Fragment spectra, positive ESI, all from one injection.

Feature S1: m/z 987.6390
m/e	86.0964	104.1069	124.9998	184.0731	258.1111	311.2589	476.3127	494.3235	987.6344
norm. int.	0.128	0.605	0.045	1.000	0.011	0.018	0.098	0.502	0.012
Tentative composition C48H97N2O14P2+. Estimated probability 0.88. Retention time: 4.6 min.
Fragment ions: 86.0964: C5H12N+; 104.1069: C5H14NO+; 124.9998: C2H6O4P+; 987.6344: C48H97N2O14P2+ precursor

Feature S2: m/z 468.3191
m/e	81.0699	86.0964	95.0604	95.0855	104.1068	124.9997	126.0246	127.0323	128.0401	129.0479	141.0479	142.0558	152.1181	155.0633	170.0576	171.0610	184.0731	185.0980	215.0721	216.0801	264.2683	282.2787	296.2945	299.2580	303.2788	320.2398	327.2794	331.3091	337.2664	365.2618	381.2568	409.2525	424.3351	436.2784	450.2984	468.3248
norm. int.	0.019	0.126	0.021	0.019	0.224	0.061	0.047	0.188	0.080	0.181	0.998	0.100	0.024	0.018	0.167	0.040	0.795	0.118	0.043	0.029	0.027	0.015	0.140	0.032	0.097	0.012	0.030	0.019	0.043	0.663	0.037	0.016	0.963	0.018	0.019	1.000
Small ions: 104.1068 C5H14NO+, 86.0964 C5H12N+. Possible markers: 104.1068 (choline). No confident formula. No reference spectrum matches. Retention time: 4.6 min.

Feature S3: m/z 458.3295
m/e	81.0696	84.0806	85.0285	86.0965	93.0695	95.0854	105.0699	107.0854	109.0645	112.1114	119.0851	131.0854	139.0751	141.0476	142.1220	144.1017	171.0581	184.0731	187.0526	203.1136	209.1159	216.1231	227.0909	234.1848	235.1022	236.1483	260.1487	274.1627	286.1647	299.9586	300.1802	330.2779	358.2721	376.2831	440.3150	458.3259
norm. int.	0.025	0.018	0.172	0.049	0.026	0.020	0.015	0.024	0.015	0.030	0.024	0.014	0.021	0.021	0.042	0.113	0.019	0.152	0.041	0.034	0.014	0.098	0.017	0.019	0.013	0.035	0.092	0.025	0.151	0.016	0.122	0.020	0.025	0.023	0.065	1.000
Small ions: 131.0854 C10H11+, 119.0851 C9H11+, 112.1114 C7H14N+, 107.0854 C8H11+, 105.0699 C8H9+, 95.0854 C7H11+, 93.0695 C7H9+, 86.0965 C5H12N+, 85.0285 C4H5O2+, 84.0806 C5H10N+, 81.0696 C6H9+. No confident formula. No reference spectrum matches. Retention time: 4.6 min.

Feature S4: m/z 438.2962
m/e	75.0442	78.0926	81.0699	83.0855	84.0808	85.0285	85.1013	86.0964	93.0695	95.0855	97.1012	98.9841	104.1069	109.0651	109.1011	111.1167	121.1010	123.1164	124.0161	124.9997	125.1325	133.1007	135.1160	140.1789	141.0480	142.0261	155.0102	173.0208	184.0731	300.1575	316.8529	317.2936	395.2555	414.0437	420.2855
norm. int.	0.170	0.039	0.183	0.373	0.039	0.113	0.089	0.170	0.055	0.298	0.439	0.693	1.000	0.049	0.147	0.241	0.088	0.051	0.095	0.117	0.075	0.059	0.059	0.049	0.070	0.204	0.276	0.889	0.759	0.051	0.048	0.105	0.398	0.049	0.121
A weak lead: LPE O-16:1, C21H44NO6P, [M+H]+. Estimated probability 0.58. Retention time: 4.6 min.
Fragment ions: 75.0442: C3H7O2+; 81.0699: C6H9+; 83.0855: C6H11+; 85.0285: C4H5O2+; 85.1013: C6H13+; 86.0964: C5H12N+; 93.0695: C7H9+; 95.0855: C7H11+; 97.1012: C7H13+; 98.9841: H4O4P+; 104.1069: C5H14NO+; 109.0651: C7H9O+; 109.1011: C8H13+; 111.1167: C8H15+; 121.1010: C9H13+; 123.1164: C9H15+; 124.0161: C2H7NO3P+; 124.9997: C2H6O4P+; 125.1325: C9H17+; 133.1007: C10H13+; 135.1160: C10H15+; 142.0261: C2H9NO4P+; 155.0102: C3H8O5P+; 173.0208: C3H10O6P+; 300.1575: C11H27NO6P+ (C10H18 lost); 395.2555: C19H40O6P+ (C2H5N lost); 420.2855: C21H43NO5P+ (H2O lost)

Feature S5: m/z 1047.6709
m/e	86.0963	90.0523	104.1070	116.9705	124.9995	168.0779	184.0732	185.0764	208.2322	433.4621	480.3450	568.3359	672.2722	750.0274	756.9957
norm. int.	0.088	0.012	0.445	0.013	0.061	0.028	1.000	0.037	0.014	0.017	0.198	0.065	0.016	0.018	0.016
Small ions: 104.1070 C5H14NO+, 86.0963 C5H12N+. Possible markers: 104.1070 (choline). No confident formula. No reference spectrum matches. Retention time: 4.7 min.

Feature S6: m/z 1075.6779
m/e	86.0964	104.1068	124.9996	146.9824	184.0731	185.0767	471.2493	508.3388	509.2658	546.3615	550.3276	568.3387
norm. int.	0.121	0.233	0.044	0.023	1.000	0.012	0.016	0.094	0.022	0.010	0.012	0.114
Small ions: 104.1068 C5H14NO+, 86.0964 C5H12N+. Possible markers: 104.1068 (choline). No confident formula. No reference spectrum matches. Retention time: 4.7 min.

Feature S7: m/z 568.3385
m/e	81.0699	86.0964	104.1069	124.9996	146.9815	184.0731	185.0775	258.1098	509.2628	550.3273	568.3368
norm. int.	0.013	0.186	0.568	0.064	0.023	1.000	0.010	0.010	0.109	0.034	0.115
Likely the lipid LPC 22:6 (C30H50NO7P, [M+H]+). Estimated probability 0.83. Retention time: 4.8 min.
Fragment ions: 86.0964: C5H12N+; 104.1069: C5H14NO+; 124.9996: C2H6O4P+; 509.2628: C27H42O7P+ (C3H9N lost); 568.3368: C30H51NO7P+ precursor

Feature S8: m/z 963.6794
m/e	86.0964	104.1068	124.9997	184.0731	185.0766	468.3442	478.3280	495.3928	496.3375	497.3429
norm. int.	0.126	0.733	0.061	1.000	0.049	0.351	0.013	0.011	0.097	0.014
Small ions: 104.1068 C5H14NO+, 86.0964 C5H12N+. Possible markers: 104.1068 (choline). No confident formula. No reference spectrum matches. Retention time: 4.8 min.

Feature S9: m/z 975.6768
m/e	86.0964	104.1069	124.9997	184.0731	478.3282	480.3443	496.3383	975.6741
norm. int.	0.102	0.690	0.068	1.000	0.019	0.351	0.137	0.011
Small ions: 104.1069 C5H14NO+, 86.0964 C5H12N+. Possible markers: 104.1069 (choline). No confident formula. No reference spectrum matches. Retention time: 4.8 min.

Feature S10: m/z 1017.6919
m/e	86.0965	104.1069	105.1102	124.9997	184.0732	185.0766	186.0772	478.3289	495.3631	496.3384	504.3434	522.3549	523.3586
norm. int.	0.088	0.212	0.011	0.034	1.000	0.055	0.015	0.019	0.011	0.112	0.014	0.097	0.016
Small ions: 104.1069 C5H14NO+, 86.0965 C5H12N+. Possible markers: 104.1069 (choline). No confident formula. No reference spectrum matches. Retention time: 4.9 min.

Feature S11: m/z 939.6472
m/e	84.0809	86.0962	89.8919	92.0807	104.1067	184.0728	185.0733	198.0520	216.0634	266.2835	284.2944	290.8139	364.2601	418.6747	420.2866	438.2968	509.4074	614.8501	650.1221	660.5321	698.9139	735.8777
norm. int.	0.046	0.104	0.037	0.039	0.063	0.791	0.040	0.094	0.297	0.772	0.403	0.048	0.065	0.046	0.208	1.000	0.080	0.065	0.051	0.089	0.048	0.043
Small ions: 104.1067 C5H14NO+, 86.0962 C5H12N+. No confident formula. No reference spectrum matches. Retention time: 4.9 min.

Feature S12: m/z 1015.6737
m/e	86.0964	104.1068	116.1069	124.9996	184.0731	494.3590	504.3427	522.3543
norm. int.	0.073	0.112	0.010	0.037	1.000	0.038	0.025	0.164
A weak lead: LPC 17:1, C25H50NO7P, [2M+H]+. Another ion of the same compound would help confirm this. Estimated probability 0.64. Retention time: 5.0 min.
Fragment ions: 86.0964: C5H12N+; 104.1068: C5H14NO+

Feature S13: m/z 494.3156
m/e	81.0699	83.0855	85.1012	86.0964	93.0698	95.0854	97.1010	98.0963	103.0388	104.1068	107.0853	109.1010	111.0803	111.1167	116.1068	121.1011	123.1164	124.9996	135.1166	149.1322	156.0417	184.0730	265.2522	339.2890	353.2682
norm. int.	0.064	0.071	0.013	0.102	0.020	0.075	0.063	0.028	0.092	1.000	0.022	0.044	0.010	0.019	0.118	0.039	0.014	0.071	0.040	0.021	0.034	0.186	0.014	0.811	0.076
Small ions: 104.1068 C5H14NO+, 103.0388 C4H7O3+, 97.1010 C7H13+, 95.0854 C7H11+, 86.0964 C5H12N+, 83.0855 C6H11+, 81.0699 C6H9+. Possible markers: 104.1068 (choline). Candidate ion formulas, none certain: C24H50NO5P2+ (score 0.10, explains 100%). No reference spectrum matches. Retention time: 5.0 min.

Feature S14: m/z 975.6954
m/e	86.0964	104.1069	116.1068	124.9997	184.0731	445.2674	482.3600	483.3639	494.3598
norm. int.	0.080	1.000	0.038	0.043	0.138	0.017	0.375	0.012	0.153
Small ions: 104.1069 C5H14NO+, 86.0964 C5H12N+. Possible markers: 104.1069 (choline). No confident formula. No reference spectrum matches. Retention time: 5.0 min.

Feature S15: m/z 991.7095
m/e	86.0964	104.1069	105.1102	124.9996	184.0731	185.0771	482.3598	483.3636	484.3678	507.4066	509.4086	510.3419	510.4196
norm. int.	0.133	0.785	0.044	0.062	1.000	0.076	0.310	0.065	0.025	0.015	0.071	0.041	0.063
Small ions: 104.1069 C5H14NO+, 86.0964 C5H12N+. Possible markers: 104.1069 (choline). No confident formula. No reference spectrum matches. Retention time: 5.0 min.

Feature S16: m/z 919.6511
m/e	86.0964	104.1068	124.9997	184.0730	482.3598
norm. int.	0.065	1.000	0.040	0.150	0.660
Small ions: 104.1068 C5H14NO+, 86.0964 C5H12N+. Possible markers: 104.1068 (choline). No confident formula. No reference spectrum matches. Retention time: 5.0 min.

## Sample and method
Organism: Tunicata
Mass spectrometer: 6545 Q-TOF LC/MS
Preparation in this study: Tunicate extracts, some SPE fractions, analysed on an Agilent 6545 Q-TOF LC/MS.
Material: tunicate
Method: Agilent 6545 Q-TOF LC/MS
Study: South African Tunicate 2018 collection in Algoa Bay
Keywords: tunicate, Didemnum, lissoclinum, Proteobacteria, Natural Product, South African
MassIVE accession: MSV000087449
